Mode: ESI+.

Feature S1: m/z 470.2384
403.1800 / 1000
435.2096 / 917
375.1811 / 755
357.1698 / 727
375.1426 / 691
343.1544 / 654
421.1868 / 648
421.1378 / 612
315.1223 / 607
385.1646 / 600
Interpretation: Composition C23H36NO9+; not identified further. Retention 451 s.

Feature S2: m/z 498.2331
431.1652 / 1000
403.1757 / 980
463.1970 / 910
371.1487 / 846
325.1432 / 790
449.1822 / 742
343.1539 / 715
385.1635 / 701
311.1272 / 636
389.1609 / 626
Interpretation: Likely formula C24H32O10 ([M+NH4]+, ion C24H36NO10+). Retention 454 s.

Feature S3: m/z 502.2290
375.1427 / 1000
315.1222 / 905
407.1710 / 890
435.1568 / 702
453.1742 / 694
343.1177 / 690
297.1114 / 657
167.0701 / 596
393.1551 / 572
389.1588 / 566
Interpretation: Likely formula C23H32O11 ([M+NH4]+, ion C23H36NO11+). Retention 455 s.
Peak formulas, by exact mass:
- 167.0701 C9H11O3+
- 375.1427 C20H23O7+
- 389.1588 C21H25O7+
- 393.1551 C20H25O8+
- 407.1710 C21H27O8+ (C2H9NO3 lost)
- 453.1742 C22H29O10+ (CH7NO lost)

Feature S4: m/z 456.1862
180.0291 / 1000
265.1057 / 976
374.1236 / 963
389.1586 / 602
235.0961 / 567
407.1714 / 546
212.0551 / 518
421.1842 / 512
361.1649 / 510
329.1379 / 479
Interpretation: Tentative composition C21H30NO10+. Retention 456 s.
Peak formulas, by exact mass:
- 180.0291 C8H6NO4+
- 212.0551 C9H10NO5+
- 235.0961 C13H15O4+
- 329.1379 C19H21O5+
- 361.1649 C20H25O6+ (CH5NO4 lost)
- 374.1236 C19H20NO7+ (C2H10O3 lost)

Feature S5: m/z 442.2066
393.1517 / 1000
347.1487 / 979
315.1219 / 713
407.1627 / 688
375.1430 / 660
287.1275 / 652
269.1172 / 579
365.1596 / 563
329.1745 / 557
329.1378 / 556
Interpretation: Likely formula C21H28O9 ([M+NH4]+, ion C21H32NO9+). Retention 458 s.
Peak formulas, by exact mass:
- 315.1219 C18H19O5+
- 329.1378 C19H21O5+
- 329.1745 C20H25O4+
- 347.1487 C19H23O6+ (C2H9NO3 lost)
- 365.1596 C19H25O7+ (C2H7NO2 lost)
- 375.1430 C20H23O7+ (CH9NO2 lost)

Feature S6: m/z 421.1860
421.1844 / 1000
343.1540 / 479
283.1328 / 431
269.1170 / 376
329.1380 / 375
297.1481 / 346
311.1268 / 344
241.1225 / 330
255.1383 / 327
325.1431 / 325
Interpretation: Likely formula C22H28O8 ([M+H]+, ion C22H29O8+). Retention 459 s.
Peak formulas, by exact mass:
- 241.1225 C16H17O2+
- 255.1383 C17H19O2+
- 269.1170 C17H17O3+
- 283.1328 C18H19O3+
- 297.1481 C19H21O3+
- 311.1268 C19H19O4+
- 325.1431 C20H21O4+ (C2H8O4 lost)
- 329.1380 C19H21O5+ (C3H8O3 lost)
- 343.1540 C20H23O5+ (C2H6O3 lost)
- 421.1844 C22H29O8+ precursor

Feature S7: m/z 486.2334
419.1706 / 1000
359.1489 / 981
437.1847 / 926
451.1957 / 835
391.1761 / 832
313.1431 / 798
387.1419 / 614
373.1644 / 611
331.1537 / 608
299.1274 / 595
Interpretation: Likely formula C23H32O10 ([M+NH4]+, ion C23H36NO10+). Retention 461 s.

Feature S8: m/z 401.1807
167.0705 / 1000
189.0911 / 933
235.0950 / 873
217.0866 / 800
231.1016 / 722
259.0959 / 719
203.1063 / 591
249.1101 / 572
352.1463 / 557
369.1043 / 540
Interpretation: Tentative composition C19H29O9+. Retention 461 s.
Peak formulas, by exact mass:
- 167.0705 C9H11O3+
- 189.0911 C12H13O2+
- 203.1063 C13H15O2+
- 217.0866 C13H13O3+

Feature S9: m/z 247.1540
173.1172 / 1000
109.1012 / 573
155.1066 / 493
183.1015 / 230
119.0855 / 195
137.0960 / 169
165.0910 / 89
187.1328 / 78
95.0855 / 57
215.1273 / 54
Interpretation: [M+H]+ of C12H22O5; a weak lead is dimethyl 2-hydroxydecanedioate, COC(=O)CCCCCCCC(O)C(=O)OC or something close to it. Retention 461 s.
Peak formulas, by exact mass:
- 95.0855 C7H11+
- 109.1012 C8H13+
- 119.0855 C9H11+
- 137.0960 C9H13O+
- 155.1066 C9H15O2+ (C3H8O3 lost)
- 165.0910 C10H13O2+ (C2H10O3 lost)
- 173.1172 C9H17O3+ (C3H6O2 lost)
- 183.1015 C10H15O3+ (C2H8O2 lost)
- 187.1328 C10H19O3+ (C2H4O2 lost)
- 215.1273 C11H19O4+ (CH4O lost)
Candidates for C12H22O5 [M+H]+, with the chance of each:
- dimethyl 2-hydroxydecanedioate, COC(=O)CCCCCCCC(O)C(=O)OC (0.35)
- other (0.65)

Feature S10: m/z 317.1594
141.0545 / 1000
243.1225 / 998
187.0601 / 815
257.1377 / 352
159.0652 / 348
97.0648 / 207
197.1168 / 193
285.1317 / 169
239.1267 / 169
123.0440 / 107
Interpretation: Likely formula C15H24O7 ([M+H]+, ion C15H25O7+). Retention 464 s.
Peak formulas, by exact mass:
- 97.0648 C6H9O+
- 123.0440 C7H7O2+
- 141.0545 C7H9O3+
- 159.0652 C7H11O4+
- 187.0601 C8H11O5+
- 197.1168 C11H17O3+
- 243.1225 C12H19O5+ (C3H6O2 lost)
- 257.1377 C13H21O5+ (C2H4O2 lost)

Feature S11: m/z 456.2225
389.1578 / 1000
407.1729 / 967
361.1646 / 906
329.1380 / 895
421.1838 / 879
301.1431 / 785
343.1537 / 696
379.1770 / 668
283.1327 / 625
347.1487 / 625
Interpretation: Likely formula C22H30O9 ([M+NH4]+, ion C22H34NO9+). Retention 466 s.
Peak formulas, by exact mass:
- 329.1380 C19H21O5+
- 343.1537 C20H23O5+
- 347.1487 C19H23O6+
- 361.1646 C20H25O6+ (C2H9NO3 lost)

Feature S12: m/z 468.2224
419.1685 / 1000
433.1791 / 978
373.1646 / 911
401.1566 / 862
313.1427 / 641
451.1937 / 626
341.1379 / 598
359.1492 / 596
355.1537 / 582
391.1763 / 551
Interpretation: Composition C23H34NO9+; not identified further. Retention 467 s.
Peak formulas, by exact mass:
- 341.1379 C20H21O5+
- 355.1537 C21H23O5+
- 359.1492 C20H23O6+
- 373.1646 C21H25O6+ (C2H9NO3 lost)
- 391.1763 C21H27O7+ (C2H7NO2 lost)

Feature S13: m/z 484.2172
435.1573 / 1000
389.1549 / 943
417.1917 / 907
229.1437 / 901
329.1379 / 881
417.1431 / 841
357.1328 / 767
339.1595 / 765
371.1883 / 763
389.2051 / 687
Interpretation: Composition C23H34NO10+; not identified further. This scan alone may not settle the call. Retention 470 s.

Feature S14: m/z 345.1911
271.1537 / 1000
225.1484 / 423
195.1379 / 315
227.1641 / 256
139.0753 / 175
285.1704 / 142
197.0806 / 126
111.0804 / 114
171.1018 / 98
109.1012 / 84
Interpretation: Likely formula C17H28O7 ([M+H]+, ion C17H29O7+). Retention 472 s.
Peak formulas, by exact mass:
- 109.1012 C8H13+
- 111.0804 C7H11O+
- 139.0753 C8H11O2+
- 171.1018 C9H15O3+
- 195.1379 C12H19O2+
- 197.0806 C10H13O4+
- 225.1484 C13H21O3+
- 227.1641 C13H23O3+
- 271.1537 C14H23O5+ (C3H6O2 lost)
- 285.1704 C15H25O5+ (C2H4O2 lost)

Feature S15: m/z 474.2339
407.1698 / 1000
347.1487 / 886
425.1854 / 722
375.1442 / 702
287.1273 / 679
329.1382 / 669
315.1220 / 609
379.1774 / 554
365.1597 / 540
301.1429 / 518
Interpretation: Tentative composition C22H36NO10+. Retention 480 s.
Peak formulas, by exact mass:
- 329.1382 C19H21O5+
- 347.1487 C19H23O6+
- 365.1597 C19H25O7+
- 375.1442 C20H23O7+ (C2H13NO3 lost)
- 407.1698 C21H27O8+ (CH9NO2 lost)

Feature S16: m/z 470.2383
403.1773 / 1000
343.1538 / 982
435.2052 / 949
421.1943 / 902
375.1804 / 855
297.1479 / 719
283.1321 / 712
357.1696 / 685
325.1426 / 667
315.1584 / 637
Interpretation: Composition C23H36NO9+; not identified further. Retention 484 s.

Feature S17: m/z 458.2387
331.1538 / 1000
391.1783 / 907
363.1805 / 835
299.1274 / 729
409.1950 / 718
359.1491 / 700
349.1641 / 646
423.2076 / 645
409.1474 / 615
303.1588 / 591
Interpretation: Composition C22H36NO9+; not identified further. Retention 486 s.

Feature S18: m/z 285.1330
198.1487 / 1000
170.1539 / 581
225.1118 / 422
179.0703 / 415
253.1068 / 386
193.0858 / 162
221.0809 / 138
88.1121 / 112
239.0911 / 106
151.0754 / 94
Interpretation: Likely formula C14H20O6 ([M+H]+, ion C14H21O6+). Retention 487 s.

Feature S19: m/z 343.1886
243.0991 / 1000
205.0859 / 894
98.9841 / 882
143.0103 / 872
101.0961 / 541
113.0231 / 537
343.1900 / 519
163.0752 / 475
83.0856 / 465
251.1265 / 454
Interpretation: Likely formula C14H31O7P ([M+H]+, ion C14H32O7P+). Retention 492 s.
Peak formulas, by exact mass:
- 83.0856 C6H11+
- 98.9841 H4O4P+
- 101.0961 C6H13O+
- 113.0231 C5H5O3+
- 143.0103 C2H8O5P+
- 163.0752 C10H11O2+
- 243.0991 C8H20O6P+
- 343.1900 C14H32O7P+ precursor
Candidates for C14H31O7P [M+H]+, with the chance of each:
- bis(2-butoxyethyl) 2-hydroxyethyl phosphate, CCCCOCCOP(=O)(OCCO)OCCOCCCC (0.18)
- other (0.82)

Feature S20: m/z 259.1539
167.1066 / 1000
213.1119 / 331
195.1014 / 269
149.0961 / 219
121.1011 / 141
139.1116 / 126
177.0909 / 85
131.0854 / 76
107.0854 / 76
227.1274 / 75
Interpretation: [M+H]+ of C13H22O5; a weak lead is dimethyl 4-oxoundecanedioate, COC(=O)CCCCCCC(=O)CCC(=O)OC or something close to it. Retention 493 s.
Peak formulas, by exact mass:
- 107.0854 C8H11+
- 121.1011 C9H13+
- 131.0854 C10H11+
- 139.1116 C9H15O+
- 149.0961 C10H13O+
- 167.1066 C10H15O2+ (C3H8O3 lost)
- 177.0909 C11H13O2+ (C2H10O3 lost)
- 195.1014 C11H15O3+ (C2H8O2 lost)
- 213.1119 C11H17O4+ (C2H6O lost)
- 227.1274 C12H19O4+ (CH4O lost)
Candidates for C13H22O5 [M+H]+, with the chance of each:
- dimethyl 4-oxoundecanedioate, COC(=O)CCCCCCC(=O)CCC(=O)OC (0.14)
- other (0.86)

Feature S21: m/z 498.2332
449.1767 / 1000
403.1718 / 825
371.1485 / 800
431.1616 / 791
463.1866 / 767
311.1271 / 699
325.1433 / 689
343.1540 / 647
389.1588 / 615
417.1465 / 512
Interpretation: Likely formula C24H32O10 ([M+NH4]+, ion C24H36NO10+). This scan alone may not settle the call. Retention 493 s.
Peak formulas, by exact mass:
- 371.1485 C21H23O6+
- 389.1588 C21H25O7+

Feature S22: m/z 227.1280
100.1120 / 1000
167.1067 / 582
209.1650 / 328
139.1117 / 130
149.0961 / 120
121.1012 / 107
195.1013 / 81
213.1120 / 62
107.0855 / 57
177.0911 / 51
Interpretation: Composition C12H19O4+; not identified further. Retention 494 s.

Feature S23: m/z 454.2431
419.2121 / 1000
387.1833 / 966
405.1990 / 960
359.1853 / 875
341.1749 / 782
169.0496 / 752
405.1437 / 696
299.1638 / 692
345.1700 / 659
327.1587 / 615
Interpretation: Likely formula C23H32O8 ([M+NH4]+, ion C23H36NO8+). Retention 497 s.

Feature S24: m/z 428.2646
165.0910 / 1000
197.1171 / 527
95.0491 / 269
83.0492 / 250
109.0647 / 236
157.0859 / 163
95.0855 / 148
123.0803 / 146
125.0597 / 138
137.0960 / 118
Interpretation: Likely formula C22H37NO7 ([M+H]+, ion C22H38NO7+). Retention 509 s.
Peak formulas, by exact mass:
- 83.0492 C5H7O+
- 95.0491 C6H7O+
- 95.0855 C7H11+
- 109.0647 C7H9O+
- 123.0803 C8H11O+
- 125.0597 C7H9O2+
- 137.0960 C9H13O+
- 157.0859 C8H13O3+
- 165.0910 C10H13O2+
- 197.1171 C11H17O3+

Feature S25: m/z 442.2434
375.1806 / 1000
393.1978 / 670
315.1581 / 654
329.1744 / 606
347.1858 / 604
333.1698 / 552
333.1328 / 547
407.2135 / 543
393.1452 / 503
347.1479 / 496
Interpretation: Likely formula C22H32O8 ([M+NH4]+, ion C22H36NO8+). Retention 514 s.

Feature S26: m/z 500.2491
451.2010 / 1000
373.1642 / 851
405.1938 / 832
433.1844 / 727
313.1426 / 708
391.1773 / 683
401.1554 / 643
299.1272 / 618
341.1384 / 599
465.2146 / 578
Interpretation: Likely formula C24H34O10 ([M+NH4]+, ion C24H38NO10+). This scan alone may not settle the call. Retention 515 s.
Peak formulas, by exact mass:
- 373.1642 C21H25O6+
- 433.1844 C23H29O8+ (CH9NO2 lost)

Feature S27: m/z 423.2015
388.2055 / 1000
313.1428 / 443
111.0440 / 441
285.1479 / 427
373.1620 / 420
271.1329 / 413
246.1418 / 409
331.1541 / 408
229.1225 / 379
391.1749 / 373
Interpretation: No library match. No formula scored well. Losses from the precursor: CH4O to 391.1749. By mass alone: 111.0440 C6H7O2+. Retention 519 s.

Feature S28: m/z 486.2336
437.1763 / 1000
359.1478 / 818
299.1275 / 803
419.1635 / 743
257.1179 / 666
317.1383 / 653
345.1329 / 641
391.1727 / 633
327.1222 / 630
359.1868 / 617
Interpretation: Tentative composition C23H36NO10+. Retention 519 s.

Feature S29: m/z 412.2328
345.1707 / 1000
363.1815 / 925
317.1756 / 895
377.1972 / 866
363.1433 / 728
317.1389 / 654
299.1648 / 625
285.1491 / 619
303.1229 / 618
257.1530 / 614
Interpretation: Composition C21H34NO7+; not identified further. Retention 520 s.

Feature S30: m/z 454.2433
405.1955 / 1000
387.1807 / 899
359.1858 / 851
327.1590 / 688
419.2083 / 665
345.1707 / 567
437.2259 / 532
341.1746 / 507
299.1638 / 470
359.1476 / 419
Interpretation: Composition C23H36NO8+; not identified further. Retention 523 s.
Peak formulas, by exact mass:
- 327.1590 C20H23O4+
- 341.1746 C21H25O4+
- 345.1707 C20H25O5+
- 359.1858 C21H27O5+ (C2H9NO3 lost)
- 387.1807 C22H27O6+ (CH9NO2 lost)

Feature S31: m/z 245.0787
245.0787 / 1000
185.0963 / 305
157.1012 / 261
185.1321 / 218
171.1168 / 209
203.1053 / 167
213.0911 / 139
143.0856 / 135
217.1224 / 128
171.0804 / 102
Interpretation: Tentative composition C12H14NaO4+. Retention 537 s.

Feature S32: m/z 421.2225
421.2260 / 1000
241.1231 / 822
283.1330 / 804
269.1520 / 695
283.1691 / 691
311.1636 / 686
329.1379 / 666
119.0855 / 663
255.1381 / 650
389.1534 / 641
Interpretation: Likely formula C23H32O7 ([M+H]+, ion C23H33O7+). Retention 538 s.
Peak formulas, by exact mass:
- 119.0855 C9H11+
- 241.1231 C16H17O2+
- 255.1381 C17H19O2+
- 283.1691 C19H23O2+
- 311.1636 C20H23O3+
- 421.2260 C23H33O7+ precursor

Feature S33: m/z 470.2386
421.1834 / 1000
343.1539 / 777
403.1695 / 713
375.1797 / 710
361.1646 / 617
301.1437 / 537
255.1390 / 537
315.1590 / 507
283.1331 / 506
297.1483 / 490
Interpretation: Likely formula C23H32O9 ([M+NH4]+, ion C23H36NO9+). Retention 547 s.
Peak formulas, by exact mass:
- 343.1539 C20H23O5+
- 361.1646 C20H25O6+
- 375.1797 C21H27O6+ (C2H9NO3 lost)

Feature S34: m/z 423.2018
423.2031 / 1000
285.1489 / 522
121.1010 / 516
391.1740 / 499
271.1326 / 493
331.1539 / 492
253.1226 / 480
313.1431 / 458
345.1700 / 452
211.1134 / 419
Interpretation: Tentative composition C22H31O8+. Retention 552 s.
Peak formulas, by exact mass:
- 121.1010 C9H13+
- 271.1326 C17H19O3+
- 285.1489 C18H21O3+
- 313.1431 C19H21O4+
- 331.1539 C19H23O5+ (C3H8O3 lost)
- 345.1700 C20H25O5+ (C2H6O3 lost)
- 391.1740 C21H27O7+ (CH4O lost)
- 423.2031 C22H31O8+ precursor

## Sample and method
Source given for the study: environmental samples
Acquired on: Q Exactive
Material: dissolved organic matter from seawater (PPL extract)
Extract: solid phase extraction (PPL), methanol
Method: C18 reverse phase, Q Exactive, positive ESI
Study: Lab ETNP 2017 and 2018
Accession: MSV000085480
